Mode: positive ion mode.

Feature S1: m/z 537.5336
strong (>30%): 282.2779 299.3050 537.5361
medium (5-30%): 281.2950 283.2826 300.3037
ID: [M+H]+ of C34H68N2O2; a weak lead is N-[2-(hexadecanoylamino)ethyl]hexadecanamide, CCCCCCCCCCCCCCCC(=O)NCCNC(=O)CCCCCCCCCCCCCCC or something close to it. Eluted at 449 s.
Ranked candidates for C34H68N2O2 [M+H]+: N-[2-(hexadecanoylamino)ethyl]hexadecanamide, CCCCCCCCCCCCCCCC(=O)NCCNC(=O)CCCCCCCCCCCCCCC, p=0.67 | not listed, p=0.33

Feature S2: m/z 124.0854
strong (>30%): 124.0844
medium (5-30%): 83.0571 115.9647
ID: Ion formula probably C4H11N3Na+. A better scan would help confirm this. Eluted at 512 s.

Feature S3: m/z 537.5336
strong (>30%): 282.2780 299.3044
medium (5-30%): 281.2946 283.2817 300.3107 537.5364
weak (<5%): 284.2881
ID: [M+H]+ of C34H68N2O2; a weak lead is N-[2-(hexadecanoylamino)ethyl]hexadecanamide, CCCCCCCCCCCCCCCC(=O)NCCNC(=O)CCCCCCCCCCCCCCC or something close to it. Eluted at 449 s.
Ranked candidates for C34H68N2O2 [M+H]+: N-[2-(hexadecanoylamino)ethyl]hexadecanamide, CCCCCCCCCCCCCCCC(=O)NCCNC(=O)CCCCCCCCCCCCCCC, p=0.68 | not listed, p=0.32

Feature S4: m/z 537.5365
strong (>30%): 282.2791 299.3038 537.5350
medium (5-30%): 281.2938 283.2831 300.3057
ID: [M+H]+ of C34H68N2O2; a weak lead is N-[2-(hexadecanoylamino)ethyl]hexadecanamide, CCCCCCCCCCCCCCCC(=O)NCCNC(=O)CCCCCCCCCCCCCCC or something close to it. Eluted at 447 s.
Ranked candidates for C34H68N2O2 [M+H]+: N-[2-(hexadecanoylamino)ethyl]hexadecanamide, CCCCCCCCCCCCCCCC(=O)NCCNC(=O)CCCCCCCCCCCCCCC, p=0.66 | not listed, p=0.34

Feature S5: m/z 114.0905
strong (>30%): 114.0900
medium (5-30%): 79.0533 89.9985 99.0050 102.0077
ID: Ion formula probably C6H12NO+. A better scan would help confirm this. Eluted at 492 s.

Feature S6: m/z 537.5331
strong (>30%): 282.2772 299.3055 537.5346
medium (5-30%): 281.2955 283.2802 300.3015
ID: [M+H]+ of C34H68N2O2; a weak lead is N-[2-(hexadecanoylamino)ethyl]hexadecanamide, CCCCCCCCCCCCCCCC(=O)NCCNC(=O)CCCCCCCCCCCCCCC or something close to it. Likely class: Fatty Acyls. Eluted at 448 s.
Ranked candidates for C34H68N2O2 [M+H]+: N-[2-(hexadecanoylamino)ethyl]hexadecanamide, CCCCCCCCCCCCCCCC(=O)NCCNC(=O)CCCCCCCCCCCCCCC, p=0.67 | not listed, p=0.33

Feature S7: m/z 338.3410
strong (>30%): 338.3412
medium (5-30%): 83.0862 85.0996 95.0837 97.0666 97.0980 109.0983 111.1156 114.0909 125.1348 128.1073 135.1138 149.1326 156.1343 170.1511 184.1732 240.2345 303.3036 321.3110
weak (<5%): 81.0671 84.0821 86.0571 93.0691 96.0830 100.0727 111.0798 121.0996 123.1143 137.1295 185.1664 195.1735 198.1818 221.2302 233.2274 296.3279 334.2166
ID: Ion formula C22H44NO+; adduct and structure open. Eluted at 464 s.

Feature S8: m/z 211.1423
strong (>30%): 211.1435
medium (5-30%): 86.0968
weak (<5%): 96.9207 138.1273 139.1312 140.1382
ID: Ion formula probably C11H19N2O2+. A better scan would help confirm this. Eluted at 390 s.

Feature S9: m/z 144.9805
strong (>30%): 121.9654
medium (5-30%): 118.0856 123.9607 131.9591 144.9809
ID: Ion formula probably C2H7ClO3P+. A better scan would help confirm this. Much of the strong signal is not assigned to this ion. Eluted at 521 s.

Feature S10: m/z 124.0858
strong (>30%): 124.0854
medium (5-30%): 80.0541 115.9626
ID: Ion formula probably C6H10N3+. A better scan would help confirm this. Eluted at 463 s.

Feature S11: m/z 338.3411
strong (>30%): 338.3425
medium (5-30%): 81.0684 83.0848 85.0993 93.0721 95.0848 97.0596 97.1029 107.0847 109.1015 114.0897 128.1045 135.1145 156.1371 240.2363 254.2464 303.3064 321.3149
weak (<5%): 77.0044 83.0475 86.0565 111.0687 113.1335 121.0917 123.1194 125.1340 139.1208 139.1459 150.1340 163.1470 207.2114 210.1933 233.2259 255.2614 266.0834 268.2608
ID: Tentatively the lipid FA 22:1 amide (C22H43NO, [M+H]+). Eluted at 466 s.

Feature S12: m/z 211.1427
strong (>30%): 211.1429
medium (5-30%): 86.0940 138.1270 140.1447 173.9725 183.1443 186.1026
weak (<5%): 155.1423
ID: Ion formula C11H19N2O2+; adduct and structure open. A better scan would help confirm this. Eluted at 518 s.

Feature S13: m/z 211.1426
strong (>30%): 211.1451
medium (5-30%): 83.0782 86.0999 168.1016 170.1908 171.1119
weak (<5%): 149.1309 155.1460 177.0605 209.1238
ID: Ion formula probably C11H19N2O2+. A better scan would help confirm this. Eluted at 517 s.

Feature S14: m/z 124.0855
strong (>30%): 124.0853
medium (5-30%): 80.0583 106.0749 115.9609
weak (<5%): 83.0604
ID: Ion formula probably C4H11N3Na+. A better scan would help confirm this. Eluted at 505 s.

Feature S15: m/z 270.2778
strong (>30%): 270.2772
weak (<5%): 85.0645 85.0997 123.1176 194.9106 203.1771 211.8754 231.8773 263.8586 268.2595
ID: Ion formula C17H36NO+; adduct and structure open. A better scan would help confirm this. Eluted at 410 s.

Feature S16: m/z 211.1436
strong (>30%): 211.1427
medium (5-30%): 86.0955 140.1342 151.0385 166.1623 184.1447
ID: C11H19N2O2+; most likely C11H18N2O2 as [M+H]+. No structure assigned. Eluted at 485 s.

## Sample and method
Study organism: Homo sapiens
Instrument: maXis
Study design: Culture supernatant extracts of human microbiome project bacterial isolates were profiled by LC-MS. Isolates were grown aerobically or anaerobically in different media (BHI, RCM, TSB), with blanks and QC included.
Material: culture supernatant
Medium: reinforced clostridial medium
Method: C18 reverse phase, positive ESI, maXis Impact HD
Extract: SPE, 100% methanol elution
Setting: anaerobic
Strain: Propionibacterium acnes HL067PA1
Title: HMP cultures full set
